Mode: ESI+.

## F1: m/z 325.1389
191.0814 100 C10H11N2O2+
222.1137 19
123.0428 18 C7H7O2+
147.0906 16 C9H11N2+
202.1217 14 C13H16NO+
175.0854 14 C10H11N2O+
173.0705 13 C10H9N2O+
204.1043 12
192.0848 12
246.1194 9
-> [M+H]+ of C15H20N2O6; best candidate, uncertain: Quinoxalinedione + 2Methyl +, Cc1cc2[nH]c(=O)c(=O)n(CC(O)C(O)C(O)CO)c2cc1C. A better scan would help confirm this. tR 163 s.
Candidates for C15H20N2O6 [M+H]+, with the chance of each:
  Quinoxalinedione + 2Methyl +, Cc1cc2[nH]c(=O)c(=O)n(CC(O)C(O)C(O)CO)c2cc1C, p=68%
  Cc1cc2[nH]c(=O)c(=O)[nH]c2c(CC(O)C(O)C(O)CO)c1C, p=4%
  not listed, p=28%

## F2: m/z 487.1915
191.0807 100 C10H11N2O2+
325.1386 66 C15H21N2O6+
307.1287 49 C15H19N2O5+
326.1419 16
192.0833 12
175.0852 9 C10H11N2O+
236.1275 9 C13H18NO3+
308.1342 7
222.1128 7 C12H16NO3+
485.2380 6
-> Likely formula C21H30N2O11 ([M+H]+, ion C21H31N2O11+). tR 164 s.

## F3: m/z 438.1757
147.0432 100 C9H7O2+
146.0821 14
148.0466 14
436.2005 11
293.1000 11 C15H17O6+
121.0284 7 C7H5O2+
148.0763 6
165.0556 6
111.0441 6 C6H7O2+
130.0467 6
-> Likely formula C21H24O9 ([M+NH4]+, ion C21H28NO9+). tR 165 s.

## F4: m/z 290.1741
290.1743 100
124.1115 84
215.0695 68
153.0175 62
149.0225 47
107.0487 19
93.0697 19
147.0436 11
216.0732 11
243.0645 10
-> Low-mass fragments fit 124.1115 C8H14N+, 93.0697 C7H9+. tR 166 s.

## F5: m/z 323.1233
142.0492 100 C6H8NO3+
114.0546 72 C5H8NO2+
221.1267 21 C12H17N2O2+
166.0853 19 C9H12NO2+
84.0445 14 C4H6NO+
175.1210 14
136.0747 12 C8H10NO+
147.0428 10 C9H7O2+
245.1262 10 C14H17N2O2+
321.1857 10
-> Ion formula probably C15H19N2O6+. tR 167 s.

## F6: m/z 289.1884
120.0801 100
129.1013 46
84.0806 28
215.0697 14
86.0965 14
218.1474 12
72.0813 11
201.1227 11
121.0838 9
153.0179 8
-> Low-mass fragments fit 120.0801 C8H10N+, 86.0965 C5H12N+, 84.0806 C5H10N+, 72.0813 C4H10N+. Commonly read as 120.0801 (phenylalanine immonium), 84.0806 (lysine or pipecolate immonium), though other structures fit. tR 170 s.

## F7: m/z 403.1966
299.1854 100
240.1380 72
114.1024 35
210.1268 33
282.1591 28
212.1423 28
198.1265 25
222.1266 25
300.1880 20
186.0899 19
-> Not annotated. tR 171 s.

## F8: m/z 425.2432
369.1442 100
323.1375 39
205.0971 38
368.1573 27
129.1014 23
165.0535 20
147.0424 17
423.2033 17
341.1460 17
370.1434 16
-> Not annotated. tR 172 s.

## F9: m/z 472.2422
147.0431 100 C9H7O2+
293.1015 26 C15H17O6+
222.1117 22 C12H16NO3+
472.2425 11
163.0388 9 C9H7O3+
148.0464 8
111.0433 5 C6H7O2+
223.1140 4
310.2104 4
294.1035 3
-> [M+H]+ of C25H33N3O6; best candidate, uncertain: O=C(C=Cc1ccc(O)c(O)c1)NCCCCNCCCNC(=O)CCc1ccc(O)c(O)c1. tR 172 s.
Candidates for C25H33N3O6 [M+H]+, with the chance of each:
  O=C(C=Cc1ccc(O)c(O)c1)NCCCCNCCCNC(=O)CCc1ccc(O)c(O)c1, p=58%
  not listed, p=42%

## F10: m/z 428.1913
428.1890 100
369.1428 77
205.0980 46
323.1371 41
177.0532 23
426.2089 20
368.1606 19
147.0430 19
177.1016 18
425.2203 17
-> Not annotated. tR 173 s.

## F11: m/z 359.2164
359.2151 100 precursor
341.2067 55 C17H29N2O5+
281.1855 35 C15H25N2O3+
323.1967 31 C17H27N2O4+
245.1618 25
233.1649 24 C14H21N2O+
177.1375 21 C11H17N2+
305.1832 21 C17H25N2O3+
263.1733 20 C15H23N2O2+
191.1525 20
-> Ion formula probably C17H31N2O6+. A better scan would help confirm this. tR 176 s.

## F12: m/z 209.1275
161.1073 100 C10H13N2+
149.1076 26 C9H13N2+
150.1118 15
137.1084 15
135.0902 13 C8H11N2+
209.1288 8 precursor
136.0947 8
159.0889 7
163.1231 7 C10H15N2+
162.1105 7
-> Ion formula probably C11H17N2O2+. Possibly formed in the source. tR 178 s.

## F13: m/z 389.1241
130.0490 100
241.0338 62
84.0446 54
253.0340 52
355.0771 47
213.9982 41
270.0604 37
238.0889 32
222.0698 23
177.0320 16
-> Low-mass fragments fit 130.0490 C5H8NO3+, 84.0446 C4H6NO+. Commonly read as 84.0446 (glutamate or glutamine fragment), though other structures fit. tR 179 s.

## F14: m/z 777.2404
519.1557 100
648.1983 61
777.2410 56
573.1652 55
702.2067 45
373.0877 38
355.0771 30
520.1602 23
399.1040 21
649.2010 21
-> Neutral losses: C2H5NO2 to 702.2067, C5H7NO3 to 648.1983. tR 180 s.

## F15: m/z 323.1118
145.0268 100
177.0538 99 C10H9O3+
117.0330 23 C8H5O+
149.0592 13 C9H9O2+
321.1817 9
178.0573 8
189.0966 7
194.0815 6
303.1700 6
231.1113 6
-> Likely formula C16H18O7 ([M+H]+, ion C16H19O7+). A better scan would help confirm this. tR 182 s.

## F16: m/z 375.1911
298.1055 100 C17H16NO4+
268.0964 86
280.0950 74 C17H14NO3+
130.0490 60 C5H8NO3+
186.0895 45
252.1003 40
156.0789 39
168.0807 38 C12H10N+
315.1328 36 C17H19N2O4+
224.1056 35 C15H14NO+
-> Likely formula C20H26N2O5 ([M+H]+, ion C20H27N2O5+). tR 182 s.

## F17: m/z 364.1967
305.1476 100 C16H21N2O4+
259.1436 72 C15H19N2O2+
364.1953 62 precursor
304.1654 22 C16H22N3O3+
263.1012 19 C13H15N2O4+
160.0763 18
258.1591 18 C15H20N3O+
205.0972 16 C11H13N2O2+
162.0913 15 C10H12NO+
163.0479 15 C6H5N5O+•
-> Likely formula C17H25N5O4 ([M+H]+, ion C17H26N5O4+). tR 183 s.

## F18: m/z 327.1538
250.1066 100 C13H16NO4+
222.1115 90 C12H16NO3+
274.1058 37 C15H16NO4+
292.1162 35 C15H18NO5+
264.1212 30 C14H18NO4+
178.1214 29 C11H16NO+
224.1267 29 C12H18NO3+
249.1223 16 C13H17N2O3+
166.0489 16 C8H8NO3+
237.1216 13 C12H17N2O3+
-> Ion formula probably C15H23N2O6+. tR 186 s.

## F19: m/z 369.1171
163.0379 100 C9H7O3+
135.0432 14 C8H7O2+
145.0277 10 C9H5O2+
164.0421 7
333.1227 7
350.1517 7
221.1068 6
117.0317 6
177.1375 5
351.1622 4
-> [M+H]+ of C17H20O9; best candidate, uncertain: 3-O-Feruloylquinic acid, COc1cc(C=CC(=O)OC2CC(O)(C(=O)O)CC(O)C2O)ccc1O. Class: Organooxygen compounds. A better scan would help confirm this. tR 187 s.
Candidates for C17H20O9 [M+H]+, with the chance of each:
  3-O-Feruloylquinic acid, COc1cc(C=CC(=O)OC2CC(O)(C(=O)O)CC(O)C2O)ccc1O, p=62%
  COc1ccc(C=CC(=O)OC2CC(O)(C(=O)O)CC(O)C2O)cc1O, p=6%
  4-Feruloylquinic acid, COc1cc(C=CC(=O)OC2C(O)CC(O)(C(=O)O)CC2O)ccc1O, p=3%
  not listed, p=29%

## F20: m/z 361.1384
284.0907 100 C16H14NO4+
256.0952 93 C15H14NO3+
212.1059 40 C14H14NO+
258.1104 36 C15H16NO3+
326.1003 34 C18H16NO5+
308.0901 33 C18H14NO4+
283.1059 22 C16H15N2O3+
131.0491 21 C9H7O+
298.1049 20 C17H16NO4+
257.0983 15
-> Likely formula C18H20N2O6 ([M+H]+, ion C18H21N2O6+). A better scan would help confirm this. tR 193 s.

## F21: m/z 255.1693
177.1379 100 C11H17N2+
165.1382 100 C10H17N2+
219.1482 100 C13H19N2O+
255.1687 56 precursor
122.0837 54 C7H10N2+•
191.1539 52 C12H19N2+
148.0992 42 C9H12N2+•
237.1571 31
164.1288 29
121.0764 23 C7H9N2+
-> Likely formula C13H22N2O3 ([M+H]+, ion C13H23N2O3+). tR 196 s.

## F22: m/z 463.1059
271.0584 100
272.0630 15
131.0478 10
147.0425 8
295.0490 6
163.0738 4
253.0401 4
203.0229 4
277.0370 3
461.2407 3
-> Candidate ion formulas, none certain: C23H19N4O5S+ 0.08. tR 196 s.

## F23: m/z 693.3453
693.3446 100 precursor
293.1853 56 C16H25N2O3+ (piece *CCCCNCCCNC(=O)CCc1ccc(O)c(O)c1)
222.1115 37 C12H16NO3+
531.3151 28 C28H43N4O6+
271.0614 12
294.1862 11
532.3196 9
163.0387 9 C9H7O3+ caffeoyl acylium
220.0968 9 C12H14NO3+
147.0442 7 C9H7O2+ coumaroyl acylium
-> [M+H]+ of C37H48N4O9, probably O=C(C=Cc1ccc(O)c(O)c1)NCCCN(CCCCNCCCNC(=O)CCc1ccc(O)c(O)c1)C(=O)CCc1ccc(O)c(O)c1. Class: Phenols. tR 197 s.
Candidates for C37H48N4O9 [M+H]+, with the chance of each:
  O=C(C=Cc1ccc(O)c(O)c1)NCCCN(CCCCNCCCNC(=O)CCc1ccc(O)c(O)c1)C(=O)CCc1ccc(O)c(O)c1, p=73%
  not listed, p=27%

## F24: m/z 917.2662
271.0592 100 C15H11O5+
301.0695 27 C16H13O6+
755.2158 19 C37H39O17+
433.1116 16 C21H21O10+
272.0627 15
917.2658 10 precursor
756.2184 8
302.0730 5
463.1232 4
434.1154 4
-> Likely formula C43H49O22 ([M]+, ion C43H49O22+). Class: Flavonoids. tR 199 s.
Candidates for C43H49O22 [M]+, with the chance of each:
  Pelargonidin 3-(4'''-feruloylrutinoside)-5-glucoside, COc1cc(C=CC(=O)OC2C(C)OC(OCC3OC(Oc4cc5c(OC6OC(CO)C(O)C(O)C6O)cc(O)cc5[o+]c4-c4ccc(O)cc4)C(O)C(O)C3O)C(O)C2O)ccc1O, p=27%
  not listed, p=73%

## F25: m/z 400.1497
188.0699 100 C11H10NO2+
130.0636 45
146.0585 40
144.0799 25 C10H10N+
272.0901 23 C15H14NO4+
323.1022 18 C18H15N2O4+
189.0731 16
267.1121 15 C16H15N2O2+
347.1031 13 C20H15N2O4+
256.0943 13 C12H16O6+•
-> Likely formula C20H21N3O6 ([M+H]+, ion C20H22N3O6+). Class: Carboxylic acids and derivatives. tR 199 s.

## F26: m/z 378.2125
319.1654 100 C17H23N2O4+
378.2127 85 precursor
273.1587 41 C16H21N2O2+
318.1801 22 C17H24N3O3+
176.1030 19 C6H14N3O3+
221.1264 19 C10H15N5O+•
162.0897 17 C8H10N4+•
272.1735 17 C16H22N3O+
320.1684 16
205.0981 15
-> Likely formula C18H27N5O4 ([M+H]+, ion C18H28N5O4+). Class: Carboxylic acids and derivatives. tR 200 s.

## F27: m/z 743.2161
147.0434 100 C9H7O2+
271.0582 84 C15H11O5+
293.1010 46 C15H17O6+
289.0690 41 C15H13O6+
121.0281 38 C7H5O2+
272.0597 14
294.1053 11
148.0476 10
433.1066 9
213.0889 6
-> Likely formula C36H38O17 ([M+H]+, ion C36H39O17+). tR 202 s.

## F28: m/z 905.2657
147.0430 100 C9H7O2+
293.1010 66 C15H17O6+
289.0688 66 C15H13O6+
271.0588 55 C15H11O5+
275.0901 45 C15H15O5+
121.0278 30 C7H5O2+
290.0719 12
433.1093 12 C21H21O10+
294.1042 11
148.0459 10
-> Likely formula C42H48O22 ([M+H]+, ion C42H49O22+). A better scan would help confirm this. tR 203 s.
Candidates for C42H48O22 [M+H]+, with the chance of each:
  CC1OC(OCC2OC(OC3=C(c4ccc(O)c(O)c4)OC4=CC(O)C=C(OC5OC(CO)C(O)C(O)C5O)C4=C3)C(O)C(O)C2O)C(O)C(O)C1OC(=O)C=Cc1ccc(O)cc1 (in silico), p=10%
  not listed, p=90%

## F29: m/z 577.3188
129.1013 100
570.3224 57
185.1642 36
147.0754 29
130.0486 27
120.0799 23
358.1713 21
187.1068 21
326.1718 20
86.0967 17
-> Low-mass fragments fit 147.0754 C5H11N2O3+, 130.0486 C5H8NO3+, 120.0799 C8H10N+, 86.0967 C5H12N+. Commonly read as 120.0799 (phenylalanine immonium), 86.0967 (leucine or isoleucine immonium), though other structures fit. tR 204 s.

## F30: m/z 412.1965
353.1491 100 C20H21N2O4+
412.1971 86 precursor
307.1448 38
352.1640 24 C20H22N3O3+
210.0921 21
354.1509 21
325.1536 15 C19H21N2O3+
132.0786 13
311.1006 12 C17H15N2O4+
160.0749 12 C10H10NO+
-> Likely formula C21H25N5O4 ([M+H]+, ion C21H26N5O4+). tR 209 s.

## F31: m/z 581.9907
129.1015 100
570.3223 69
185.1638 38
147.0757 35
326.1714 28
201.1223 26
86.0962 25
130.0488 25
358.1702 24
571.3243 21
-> Low-mass fragments fit 147.0757 C5H11N2O3+, 130.0488 C5H8NO3+, 86.0962 C5H12N+. Commonly read as 86.0962 (leucine or isoleucine immonium), though other structures fit. tR 211 s.

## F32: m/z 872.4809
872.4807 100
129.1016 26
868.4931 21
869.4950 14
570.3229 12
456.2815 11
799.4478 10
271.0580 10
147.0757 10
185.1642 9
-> Low-mass fragments fit 147.0757 C5H11N2O3+. tR 211 s.

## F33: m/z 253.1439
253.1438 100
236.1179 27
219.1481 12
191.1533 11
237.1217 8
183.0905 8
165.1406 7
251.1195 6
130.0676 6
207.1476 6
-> The ion is C15H17N4+. A better scan would help confirm this. tR 214 s.

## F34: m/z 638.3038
222.1113 100 C12H16NO3+
456.2474 88 C25H34N3O5+
474.2580 87 C25H36N3O6+
293.1845 81 C16H25N2O3+
638.3041 39 precursor
457.2433 34 C23H37O9+
475.2607 25
294.1880 16
223.1153 14
236.1275 9 C13H18NO3+
-> [M+H]+ of C34H43N3O9; best candidate, uncertain: O=C(CCc1ccc(O)c(O)c1)NCCCCN(CCCNC(=O)CCc1ccc(O)c(O)c1)C(=O)CCc1ccc(O)c(O)c1. tR 215 s.
Candidates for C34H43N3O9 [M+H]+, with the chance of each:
  O=C(CCc1ccc(O)c(O)c1)NCCCCN(CCCNC(=O)CCc1ccc(O)c(O)c1)C(=O)CCc1ccc(O)c(O)c1, p=59%
  not listed, p=41%

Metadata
Organism or sample type: Solanum tuberosum
Acquired on: maXis
Preparation in this study: C18 reversed-phase UHPLC on a Bruker maXis Impact, positive polarity, LC-MS and LC-MS/MS.
Run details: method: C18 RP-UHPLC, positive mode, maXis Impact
Dataset: Food potato 2018
